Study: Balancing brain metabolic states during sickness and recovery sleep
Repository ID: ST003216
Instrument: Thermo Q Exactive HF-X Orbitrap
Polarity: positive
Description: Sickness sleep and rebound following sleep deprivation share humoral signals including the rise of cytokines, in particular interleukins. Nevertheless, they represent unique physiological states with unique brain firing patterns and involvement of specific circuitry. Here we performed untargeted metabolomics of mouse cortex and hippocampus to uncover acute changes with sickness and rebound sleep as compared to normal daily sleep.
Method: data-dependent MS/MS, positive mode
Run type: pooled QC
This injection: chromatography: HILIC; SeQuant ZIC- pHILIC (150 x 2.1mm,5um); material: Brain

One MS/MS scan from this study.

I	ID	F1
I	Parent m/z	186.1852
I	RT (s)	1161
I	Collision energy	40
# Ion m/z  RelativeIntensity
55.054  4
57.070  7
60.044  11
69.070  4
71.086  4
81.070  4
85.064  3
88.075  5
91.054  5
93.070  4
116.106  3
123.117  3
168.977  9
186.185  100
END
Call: Tentatively the lipid FA 11:0 amide (C11H23NO, [M+H]+). Confidence 0.58.
Annotated peaks: 186.185 C11H24NO+ precursor; 123.117 C9H15+ loss of C2H9NO; 116.106 C6H14NO+ loss of C5H10; 93.070 C7H9+ loss of C4H15NO; 88.075 C4H10NO+ loss of C7H14; 85.064 C5H9O+; 81.070 C6H9+; 71.086 C5H11+; 69.070 C5H9+; 60.044 C2H6NO+; 57.070 C4H9+; 55.054 C4H7+
